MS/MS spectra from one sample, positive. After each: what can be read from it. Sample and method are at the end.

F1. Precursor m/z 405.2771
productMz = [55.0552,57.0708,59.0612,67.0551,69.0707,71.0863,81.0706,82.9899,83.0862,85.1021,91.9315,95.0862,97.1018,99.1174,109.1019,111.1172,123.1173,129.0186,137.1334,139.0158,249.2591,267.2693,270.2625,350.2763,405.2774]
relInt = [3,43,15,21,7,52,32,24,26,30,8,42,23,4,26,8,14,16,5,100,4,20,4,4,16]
Best ion formula, uncertain: C21H42O5P+. RT = 280 s.
Peak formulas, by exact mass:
  m/z 57.0708 C4H9+
  m/z 67.0551 C5H7+
  m/z 69.0707 C5H9+
  m/z 71.0863 C5H11+
  m/z 81.0706 C6H9+
  m/z 82.9899 H4O3P+
  m/z 83.0862 C6H11+
  m/z 85.1021 C6H13+
  m/z 95.0862 C7H11+
  m/z 97.1018 C7H13+
  m/z 99.1174 C7H15+
  m/z 109.1019 C8H13+
  m/z 111.1172 C8H15+
  m/z 123.1173 C9H15+
  m/z 137.1334 C10H17+
  m/z 139.0158 C3H8O4P+
  m/z 267.2693 C18H35O+
  m/z 405.2774 C21H42O5P+ precursor
Structure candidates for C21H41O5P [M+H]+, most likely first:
  CCCCCCCCCCCCCCCCCC(=O)OCC1COP(O)O1 (in silico): 0.17
  not listed: 0.83

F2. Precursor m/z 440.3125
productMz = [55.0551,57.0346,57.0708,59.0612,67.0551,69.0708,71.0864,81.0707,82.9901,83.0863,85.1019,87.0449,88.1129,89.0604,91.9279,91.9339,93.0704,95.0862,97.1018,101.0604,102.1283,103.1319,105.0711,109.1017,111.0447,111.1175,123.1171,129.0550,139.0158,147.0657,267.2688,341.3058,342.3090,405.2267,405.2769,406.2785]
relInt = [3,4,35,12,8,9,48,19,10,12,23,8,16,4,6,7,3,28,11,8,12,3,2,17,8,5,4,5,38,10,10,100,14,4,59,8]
Ion C21H47NO6P+, likely [M+NH4]+ of C21H43O6P; structure open. RT = 282 s.
Peak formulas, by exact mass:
  m/z 57.0346 C3H5O+
  m/z 57.0708 C4H9+
  m/z 67.0551 C5H7+
  m/z 69.0708 C5H9+
  m/z 71.0864 C5H11+
  m/z 81.0707 C6H9+
  m/z 82.9901 H4O3P+
  m/z 83.0863 C6H11+
  m/z 85.1019 C6H13+
  m/z 87.0449 C4H7O2+
  m/z 95.0862 C7H11+
  m/z 97.1018 C7H13+
  m/z 101.0604 C5H9O2+
  m/z 109.1017 C8H13+
  m/z 111.0447 C6H7O2+
  m/z 111.1175 C8H15+
  m/z 123.1171 C9H15+
  m/z 129.0550 C6H9O3+
  m/z 139.0158 C3H8O4P+
  m/z 267.2688 C18H35O+
  m/z 341.3058 C21H41O3+ (loss of H6NO3P)
  m/z 405.2769 C21H42O5P+ (loss of H2O + NH3)
Structure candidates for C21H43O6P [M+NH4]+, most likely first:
  CCCCCCCCCCCCCCCCCC(=O)OCC(O)COP(O)O (in silico): 0.22
  not listed: 0.78

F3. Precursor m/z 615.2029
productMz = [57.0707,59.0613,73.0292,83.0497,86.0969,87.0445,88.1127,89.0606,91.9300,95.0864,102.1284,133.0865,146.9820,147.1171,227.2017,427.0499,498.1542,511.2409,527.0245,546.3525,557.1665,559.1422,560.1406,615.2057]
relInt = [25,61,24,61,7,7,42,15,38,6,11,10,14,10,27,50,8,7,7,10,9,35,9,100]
Precursor loses C4H8 to 559.1422. By mass alone: 102.1284 C6H16N+, 95.0864 C7H11+, 89.0606 C4H9O2+, 88.1127 C5H14N+, 87.0445 C4H7O2+, 86.0969 C5H12N+, 73.0292 C3H5O2+, 59.0613 C2H7N2+, 57.0707 C4H9+. Often a marker: 89.0606 (polyethylene glycol unit); isomers are possible. No formula scored well. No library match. RT = 284 s

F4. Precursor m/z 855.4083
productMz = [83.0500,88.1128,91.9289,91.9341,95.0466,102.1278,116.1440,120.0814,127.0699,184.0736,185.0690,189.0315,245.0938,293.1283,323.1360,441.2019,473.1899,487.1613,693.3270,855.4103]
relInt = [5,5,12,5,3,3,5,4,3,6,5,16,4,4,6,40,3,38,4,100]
By mass alone: 120.0814 C8H10N+, 116.1440 C7H18N+, 102.1278 C6H16N+, 88.1128 C5H14N+. No formula scored well. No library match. RT = 287 s

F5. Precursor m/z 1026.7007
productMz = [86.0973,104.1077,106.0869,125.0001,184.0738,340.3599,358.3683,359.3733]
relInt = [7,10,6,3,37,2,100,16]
By mass alone: 106.0869 C4H12NO2+, 104.1077 C5H14NO+, 86.0973 C5H12N+. No formula scored well. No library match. RT = 295 s

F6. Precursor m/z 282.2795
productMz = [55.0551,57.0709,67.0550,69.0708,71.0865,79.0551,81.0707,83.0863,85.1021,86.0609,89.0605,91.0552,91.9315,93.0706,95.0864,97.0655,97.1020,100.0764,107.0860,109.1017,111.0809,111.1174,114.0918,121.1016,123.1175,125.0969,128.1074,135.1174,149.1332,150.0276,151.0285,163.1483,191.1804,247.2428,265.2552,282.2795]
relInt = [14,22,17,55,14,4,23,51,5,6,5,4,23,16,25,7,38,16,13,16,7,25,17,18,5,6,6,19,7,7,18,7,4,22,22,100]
Ion C18H36NO+, likely [M+H]+ of C18H35NO; structure open. RT = 313 s.
Peak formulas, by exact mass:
  m/z 55.0551 C4H7+
  m/z 57.0709 C4H9+
  m/z 67.0550 C5H7+
  m/z 69.0708 C5H9+
  m/z 71.0865 C5H11+
  m/z 79.0551 C6H7+
  m/z 81.0707 C6H9+
  m/z 83.0863 C6H11+
  m/z 85.1021 C6H13+
  m/z 86.0609 C4H8NO+
  m/z 91.0552 C7H7+
  m/z 93.0706 C7H9+
  m/z 95.0864 C7H11+
  m/z 97.0655 C6H9O+
  m/z 97.1020 C7H13+
  m/z 100.0764 C5H10NO+
  m/z 107.0860 C8H11+
  m/z 109.1017 C8H13+
  m/z 111.0809 C7H11O+
  m/z 111.1174 C8H15+
  m/z 114.0918 C6H12NO+
  m/z 121.1016 C9H13+
  m/z 123.1175 C9H15+
  m/z 125.0969 C8H13O+
  m/z 128.1074 C7H14NO+
  m/z 135.1174 C10H15+
  m/z 149.1332 C11H17+
  m/z 247.2428 C18H31+ (loss of H2O + NH3)
  m/z 265.2552 C18H33O+ (loss of NH3)
  m/z 282.2795 C18H36NO+ precursor

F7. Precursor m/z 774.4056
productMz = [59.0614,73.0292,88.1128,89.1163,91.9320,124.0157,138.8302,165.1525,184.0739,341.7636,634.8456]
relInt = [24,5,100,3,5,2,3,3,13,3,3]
By mass alone: 88.1128 C5H14N+, 59.0614 C2H7N2+. No formula scored well. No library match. RT = 346 s

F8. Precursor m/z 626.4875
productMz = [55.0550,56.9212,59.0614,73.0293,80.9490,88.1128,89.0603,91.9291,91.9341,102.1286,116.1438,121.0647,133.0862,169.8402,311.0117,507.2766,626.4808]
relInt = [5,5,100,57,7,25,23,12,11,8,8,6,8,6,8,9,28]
By mass alone: 116.1438 C7H18N+, 102.1286 C6H16N+, 89.0603 C4H9O2+, 88.1128 C5H14N+, 73.0293 C3H5O2+, 59.0614 C2H7N2+, 55.0550 C4H7+. Often a marker: 89.0603 (polyethylene glycol unit); isomers are possible. No formula scored well. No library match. RT = 350 s

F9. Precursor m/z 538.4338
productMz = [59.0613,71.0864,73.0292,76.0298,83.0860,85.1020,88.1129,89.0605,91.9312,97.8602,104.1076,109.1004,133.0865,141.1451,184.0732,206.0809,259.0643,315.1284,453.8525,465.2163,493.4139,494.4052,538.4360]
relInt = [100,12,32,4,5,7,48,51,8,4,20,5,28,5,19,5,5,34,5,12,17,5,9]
Precursor loses CH3NO to 493.4139. By mass alone: 104.1076 C5H14NO+, 89.0605 C4H9O2+, 88.1129 C5H14N+, 85.1020 C6H13+, 83.0860 C6H11+, 73.0292 C3H5O2+, 71.0864 C5H11+, 59.0613 C2H7N2+. Often a marker: 104.1076 (choline), 89.0605 (polyethylene glycol unit); isomers are possible. No formula scored well. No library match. RT = 361 s

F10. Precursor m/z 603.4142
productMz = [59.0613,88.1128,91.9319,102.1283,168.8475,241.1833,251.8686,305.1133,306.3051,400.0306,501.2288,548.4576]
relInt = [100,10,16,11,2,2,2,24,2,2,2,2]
By mass alone: 102.1283 C6H16N+, 88.1128 C5H14N+, 59.0613 C2H7N2+. No formula scored well. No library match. RT = 383 s

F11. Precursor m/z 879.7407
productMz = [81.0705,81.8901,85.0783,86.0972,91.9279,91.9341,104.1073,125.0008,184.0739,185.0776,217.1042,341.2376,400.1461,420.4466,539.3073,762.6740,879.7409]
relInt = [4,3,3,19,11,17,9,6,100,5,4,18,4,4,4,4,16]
By mass alone: 104.1073 C5H14NO+, 86.0972 C5H12N+. No formula scored well. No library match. RT = 400 s

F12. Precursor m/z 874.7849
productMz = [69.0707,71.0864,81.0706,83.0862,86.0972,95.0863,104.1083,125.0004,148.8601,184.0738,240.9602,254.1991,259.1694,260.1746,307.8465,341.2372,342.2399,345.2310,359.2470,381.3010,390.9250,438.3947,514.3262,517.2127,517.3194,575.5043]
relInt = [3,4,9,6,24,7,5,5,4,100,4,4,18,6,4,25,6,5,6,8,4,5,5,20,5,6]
By mass alone: 104.1083 C5H14NO+, 95.0863 C7H11+, 86.0972 C5H12N+, 83.0862 C6H11+, 81.0706 C6H9+. No formula scored well. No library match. RT = 401 s

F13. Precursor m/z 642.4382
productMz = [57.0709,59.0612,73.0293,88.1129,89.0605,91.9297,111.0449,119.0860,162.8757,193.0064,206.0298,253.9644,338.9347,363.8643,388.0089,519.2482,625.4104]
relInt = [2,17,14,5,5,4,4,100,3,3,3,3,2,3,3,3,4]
By mass alone: 119.0860 C9H11+, 89.0605 C4H9O2+, 73.0293 C3H5O2+, 59.0612 C2H7N2+. No formula scored well. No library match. RT = 440 s

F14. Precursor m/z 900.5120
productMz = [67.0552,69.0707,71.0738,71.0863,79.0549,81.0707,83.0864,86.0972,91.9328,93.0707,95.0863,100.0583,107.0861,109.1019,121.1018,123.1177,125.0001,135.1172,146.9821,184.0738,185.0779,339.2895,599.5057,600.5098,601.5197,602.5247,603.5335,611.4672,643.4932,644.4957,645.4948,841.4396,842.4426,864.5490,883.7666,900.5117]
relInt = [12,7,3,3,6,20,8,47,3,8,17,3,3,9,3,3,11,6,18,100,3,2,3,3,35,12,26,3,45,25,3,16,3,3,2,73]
Precursor loses C3H9N to 841.4396. By mass alone: 135.1172 C10H15+, 109.1019 C8H13+, 95.0863 C7H11+, 93.0707 C7H9+, 86.0972 C5H12N+, 83.0864 C6H11+, 81.0707 C6H9+, 79.0549 C6H7+, 69.0707 C5H9+, 67.0552 C5H7+. No formula scored well. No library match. RT = 458 s

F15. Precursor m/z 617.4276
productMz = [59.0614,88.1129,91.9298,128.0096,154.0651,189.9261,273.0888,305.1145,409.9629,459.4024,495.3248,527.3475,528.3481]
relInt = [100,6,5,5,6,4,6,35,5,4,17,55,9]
By mass alone: 88.1129 C5H14N+, 59.0614 C2H7N2+. No formula scored well. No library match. RT = 465 s

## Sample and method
Source: Homo sapiens
Mass spectrometer: Q-Exactive
Preparation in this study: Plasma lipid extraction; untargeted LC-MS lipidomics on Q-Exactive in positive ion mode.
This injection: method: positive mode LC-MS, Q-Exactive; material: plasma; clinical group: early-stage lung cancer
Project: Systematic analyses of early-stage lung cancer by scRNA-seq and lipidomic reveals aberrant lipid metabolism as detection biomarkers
